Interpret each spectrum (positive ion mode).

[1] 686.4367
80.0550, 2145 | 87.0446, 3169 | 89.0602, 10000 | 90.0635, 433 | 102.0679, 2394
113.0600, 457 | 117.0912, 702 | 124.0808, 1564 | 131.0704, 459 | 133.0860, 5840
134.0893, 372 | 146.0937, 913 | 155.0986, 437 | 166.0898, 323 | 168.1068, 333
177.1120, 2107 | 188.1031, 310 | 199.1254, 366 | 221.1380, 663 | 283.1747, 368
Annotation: By mass alone: 117.0912 C6H13O2+, 89.0602 C4H9O2+, 87.0446 C4H7O2+. Often a marker: 89.0602 (polyethylene glycol unit); isomers are possible. RT 4.1 min.

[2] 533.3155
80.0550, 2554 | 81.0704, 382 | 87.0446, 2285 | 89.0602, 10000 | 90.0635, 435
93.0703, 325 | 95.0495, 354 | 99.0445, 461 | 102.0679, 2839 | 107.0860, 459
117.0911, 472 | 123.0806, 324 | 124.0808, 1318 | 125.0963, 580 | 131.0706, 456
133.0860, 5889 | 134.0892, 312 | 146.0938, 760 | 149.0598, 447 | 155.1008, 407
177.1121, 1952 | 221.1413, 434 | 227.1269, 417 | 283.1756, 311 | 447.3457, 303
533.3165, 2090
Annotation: By mass alone: 125.0963 C8H13O+, 89.0602 C4H9O2+, 87.0446 C4H7O2+. Often a marker: 89.0602 (polyethylene glycol unit); isomers are possible. RT 4.2 min.

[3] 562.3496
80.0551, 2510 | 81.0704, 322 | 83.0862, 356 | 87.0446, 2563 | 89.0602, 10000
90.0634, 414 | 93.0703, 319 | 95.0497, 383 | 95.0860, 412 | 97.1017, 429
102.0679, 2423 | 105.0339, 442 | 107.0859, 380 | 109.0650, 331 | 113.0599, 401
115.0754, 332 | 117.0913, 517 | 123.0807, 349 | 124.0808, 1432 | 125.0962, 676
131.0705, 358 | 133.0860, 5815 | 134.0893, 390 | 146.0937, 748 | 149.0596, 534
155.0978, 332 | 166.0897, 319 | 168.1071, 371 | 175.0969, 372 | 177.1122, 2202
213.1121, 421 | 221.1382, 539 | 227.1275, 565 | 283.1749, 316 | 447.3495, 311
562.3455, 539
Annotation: By mass alone: 125.0962 C8H13O+, 117.0913 C6H13O2+, 89.0602 C4H9O2+, 87.0446 C4H7O2+. Often a marker: 89.0602 (polyethylene glycol unit); isomers are possible. RT 4.3 min.

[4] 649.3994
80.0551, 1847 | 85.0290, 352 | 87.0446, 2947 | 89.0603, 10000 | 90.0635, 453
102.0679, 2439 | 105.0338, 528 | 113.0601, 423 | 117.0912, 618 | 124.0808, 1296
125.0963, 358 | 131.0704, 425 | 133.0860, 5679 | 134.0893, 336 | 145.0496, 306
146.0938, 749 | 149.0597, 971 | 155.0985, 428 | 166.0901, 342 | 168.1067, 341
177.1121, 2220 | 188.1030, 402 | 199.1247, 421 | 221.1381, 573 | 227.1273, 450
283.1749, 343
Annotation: By mass alone: 117.0912 C6H13O2+, 89.0603 C4H9O2+, 87.0446 C4H7O2+. Often a marker: 89.0603 (polyethylene glycol unit); isomers are possible. RT 4.2 min.

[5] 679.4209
80.0551, 1841 | 87.0446, 2993 (C4H7O2+) | 89.0603, 10000 (C4H9O2+) | 90.0635, 383 | 95.0496, 331
102.0679, 2018 | 105.0338, 526 (C7H5O+) | 113.0600, 529 (C6H9O2+) | 117.0913, 717 (C6H13O2+) | 124.0808, 1245
131.0705, 477 (C6H11O3+) | 133.0860, 5752 | 134.0895, 343 | 146.0938, 779 | 149.0598, 1104 (C9H9O2+)
151.1119, 305 | 155.0984, 360 | 168.1070, 338 | 177.1122, 2168 | 188.1028, 416
199.1253, 341 | 221.1381, 640 (C10H21O5+) | 227.1275, 314 | 283.1749, 324
Annotation: Best ion formula, uncertain: C29H63N2O15+. Another ion of the same compound would help confirm this. Estimated probability 0.68. RT 4.2 min.

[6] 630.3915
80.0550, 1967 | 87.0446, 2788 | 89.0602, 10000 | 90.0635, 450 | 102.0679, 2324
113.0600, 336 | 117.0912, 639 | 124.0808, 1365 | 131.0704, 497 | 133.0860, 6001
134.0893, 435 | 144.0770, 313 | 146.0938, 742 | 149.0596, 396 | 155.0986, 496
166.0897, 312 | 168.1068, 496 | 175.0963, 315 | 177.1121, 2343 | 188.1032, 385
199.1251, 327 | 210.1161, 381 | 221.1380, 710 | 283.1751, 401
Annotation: By mass alone: 117.0912 C6H13O2+, 89.0602 C4H9O2+, 87.0446 C4H7O2+. Often a marker: 89.0602 (polyethylene glycol unit); isomers are possible. RT 4.2 min.

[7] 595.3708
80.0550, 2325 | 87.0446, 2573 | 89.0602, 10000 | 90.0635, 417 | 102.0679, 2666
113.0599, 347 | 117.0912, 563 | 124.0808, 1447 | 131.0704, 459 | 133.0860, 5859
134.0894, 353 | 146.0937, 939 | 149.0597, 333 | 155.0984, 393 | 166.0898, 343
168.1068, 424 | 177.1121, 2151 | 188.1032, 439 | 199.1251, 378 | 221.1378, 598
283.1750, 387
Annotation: By mass alone: 117.0912 C6H13O2+, 89.0602 C4H9O2+, 87.0446 C4H7O2+. Often a marker: 89.0602 (polyethylene glycol unit); isomers are possible. RT 4.2 min.

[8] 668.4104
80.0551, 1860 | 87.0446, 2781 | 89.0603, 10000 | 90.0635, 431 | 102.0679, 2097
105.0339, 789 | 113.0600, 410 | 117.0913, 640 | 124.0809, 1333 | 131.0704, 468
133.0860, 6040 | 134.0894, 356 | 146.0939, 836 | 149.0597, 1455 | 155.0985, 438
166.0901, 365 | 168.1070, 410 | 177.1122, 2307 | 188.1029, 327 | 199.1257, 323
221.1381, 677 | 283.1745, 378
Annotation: By mass alone: 117.0913 C6H13O2+, 89.0603 C4H9O2+, 87.0446 C4H7O2+. Often a marker: 89.0603 (polyethylene glycol unit); isomers are possible. Formula candidates: C32H63NO11P+ (score 0.09, explains 83%). RT 4.3 min.

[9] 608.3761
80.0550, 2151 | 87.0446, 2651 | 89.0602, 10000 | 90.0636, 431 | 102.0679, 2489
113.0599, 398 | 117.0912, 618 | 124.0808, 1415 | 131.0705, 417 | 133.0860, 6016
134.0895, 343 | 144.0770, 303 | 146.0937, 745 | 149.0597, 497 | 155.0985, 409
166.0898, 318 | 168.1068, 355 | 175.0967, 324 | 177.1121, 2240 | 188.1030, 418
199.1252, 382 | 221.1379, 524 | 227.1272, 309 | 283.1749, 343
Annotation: By mass alone: 117.0912 C6H13O2+, 89.0602 C4H9O2+, 87.0446 C4H7O2+. Often a marker: 89.0602 (polyethylene glycol unit); isomers are possible. RT 4.2 min.

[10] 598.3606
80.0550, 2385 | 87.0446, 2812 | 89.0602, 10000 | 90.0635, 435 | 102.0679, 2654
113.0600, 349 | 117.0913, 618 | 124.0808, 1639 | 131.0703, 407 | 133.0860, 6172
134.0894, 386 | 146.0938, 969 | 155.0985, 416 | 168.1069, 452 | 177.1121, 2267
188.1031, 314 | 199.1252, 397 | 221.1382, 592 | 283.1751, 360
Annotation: By mass alone: 117.0913 C6H13O2+, 89.0602 C4H9O2+, 87.0446 C4H7O2+. Often a marker: 89.0602 (polyethylene glycol unit); isomers are possible. RT 4.1 min.

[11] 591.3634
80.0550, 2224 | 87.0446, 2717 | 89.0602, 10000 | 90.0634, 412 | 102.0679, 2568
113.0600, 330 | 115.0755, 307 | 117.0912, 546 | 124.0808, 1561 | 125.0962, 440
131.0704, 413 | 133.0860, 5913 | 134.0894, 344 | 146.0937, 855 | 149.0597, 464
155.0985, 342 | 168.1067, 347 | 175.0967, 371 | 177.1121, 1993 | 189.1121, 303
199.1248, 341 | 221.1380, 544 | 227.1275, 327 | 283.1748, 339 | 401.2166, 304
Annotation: By mass alone: 117.0912 C6H13O2+, 89.0602 C4H9O2+, 87.0446 C4H7O2+. Often a marker: 89.0602 (polyethylene glycol unit); isomers are possible. RT 4.2 min.

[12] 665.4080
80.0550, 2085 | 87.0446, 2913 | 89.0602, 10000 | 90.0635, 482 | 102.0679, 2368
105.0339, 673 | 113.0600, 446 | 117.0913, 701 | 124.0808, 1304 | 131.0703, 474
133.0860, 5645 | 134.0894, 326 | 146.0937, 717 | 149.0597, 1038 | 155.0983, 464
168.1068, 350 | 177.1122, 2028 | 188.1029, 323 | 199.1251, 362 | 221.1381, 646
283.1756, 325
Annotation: By mass alone: 117.0913 C6H13O2+, 89.0602 C4H9O2+, 87.0446 C4H7O2+. Often a marker: 89.0602 (polyethylene glycol unit); isomers are possible. RT 4.2 min.

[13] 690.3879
80.0550, 1971 | 85.0290, 8076 (C4H5O2+) | 86.0322, 335 | 87.0446, 3245 (C4H7O2+) | 89.0602, 10000 (C4H9O2+)
90.0635, 427 | 91.0395, 520 (C3H7O3+) | 97.0289, 1787 (C5H5O2+) | 99.0445, 474 (C5H7O2+) | 102.0679, 2244
109.0287, 664 (C6H5O2+) | 113.0600, 442 (C6H9O2+) | 117.0912, 729 (C6H13O2+) | 124.0808, 1409 | 127.0391, 3484 (C6H7O3+)
131.0704, 472 (C6H11O3+) | 133.0860, 5933 | 134.0892, 390 | 145.0495, 7222 (C6H9O4+) | 146.0530, 514
146.0938, 820 | 149.0597, 572 (C9H9O2+) | 155.0987, 550 | 163.0601, 1857 (C6H11O5+) | 168.1068, 436
177.1121, 2222 | 188.1030, 343 | 199.1255, 393 | 221.1378, 670 (C10H21O5+) | 283.1749, 335
325.1128, 558 (C12H21O10+) | 447.3470, 357
Annotation: Tentatively CCCCCCCCCCCCOC1OC(CO)C(OC2OC(CO)C(OC3OC(CO)C(O)C(O)C3O)C(O)C2O)C(O)C1O or a related isomer (C30H56O16, [M+NH4]+). Estimated probability 0.52. RT 4.2 min.
Ranked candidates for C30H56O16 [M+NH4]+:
CCCCCCCCCCCCOC1OC(CO)C(OC2OC(CO)C(OC3OC(CO)C(O)C(O)C3O)C(O)C2O)C(O)C1O (0.18)
CCCCCCCCCCCCOC1OC(CO)C(O)C(OC2OC(CO)C(O)C(OC3OC(CO)C(O)C(O)C3O)C2O)C1O (0.06)
none of these (0.76)

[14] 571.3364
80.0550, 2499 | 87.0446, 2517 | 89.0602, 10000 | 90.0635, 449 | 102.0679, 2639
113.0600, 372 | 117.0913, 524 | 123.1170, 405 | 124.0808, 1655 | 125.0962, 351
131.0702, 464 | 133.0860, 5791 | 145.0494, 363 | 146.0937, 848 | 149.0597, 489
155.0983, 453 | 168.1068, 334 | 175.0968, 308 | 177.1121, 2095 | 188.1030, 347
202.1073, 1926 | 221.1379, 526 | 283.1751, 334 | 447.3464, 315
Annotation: By mass alone: 117.0913 C6H13O2+, 89.0602 C4H9O2+, 87.0446 C4H7O2+. Often a marker: 89.0602 (polyethylene glycol unit); isomers are possible. RT 4.1 min.

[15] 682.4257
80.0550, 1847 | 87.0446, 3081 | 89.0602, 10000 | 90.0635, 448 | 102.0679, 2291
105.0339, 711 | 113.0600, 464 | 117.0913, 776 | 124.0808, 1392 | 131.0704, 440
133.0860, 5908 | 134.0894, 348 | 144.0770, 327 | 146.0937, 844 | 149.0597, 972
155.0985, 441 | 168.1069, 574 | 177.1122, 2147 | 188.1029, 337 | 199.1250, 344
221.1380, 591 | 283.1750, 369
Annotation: By mass alone: 117.0913 C6H13O2+, 89.0602 C4H9O2+, 87.0446 C4H7O2+. Often a marker: 89.0602 (polyethylene glycol unit); isomers are possible. RT 4.3 min.

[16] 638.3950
80.0550, 1964 | 87.0446, 2852 (C4H7O2+) | 89.0602, 10000 (C4H9O2+) | 90.0634, 449 | 102.0679, 2430
105.0338, 465 (C7H5O+) | 113.0599, 406 (C6H9O2+) | 117.0913, 649 (C6H13O2+) | 124.0808, 1388 | 131.0704, 488 (C6H11O3+)
133.0860, 6069 | 134.0893, 352 | 144.0767, 321 | 146.0938, 781 | 149.0597, 861 (C9H9O2+)
155.0984, 416 | 166.0899, 356 | 168.1068, 406 | 175.0962, 318 | 177.1121, 2339
188.1030, 388 | 221.1381, 703 (C10H21O5+) | 283.1748, 377
Annotation: Ion C27H60NO15+, likely [M+NH4]+ of C27H56O15; structure open. Estimated probability 0.70. RT 4.2 min.
Ranked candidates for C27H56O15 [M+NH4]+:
OCCOCCOCCOCCOCCOCCOCC(O)COCCOCCOCCOCCOCCOCCO (in silico) (0.11)
COC(O)COCCOCCOCCOCCOCCOCCOCCOCCOCCOCCOCCOCCO (0.04)
none of these (0.85)

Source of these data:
Study organism: Homo sapiens
Acquired on: Q Exactive
Preparation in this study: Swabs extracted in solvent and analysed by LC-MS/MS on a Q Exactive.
Run details: material: car surface swab; area: driver
Study: MS Group 3 through 3
Repository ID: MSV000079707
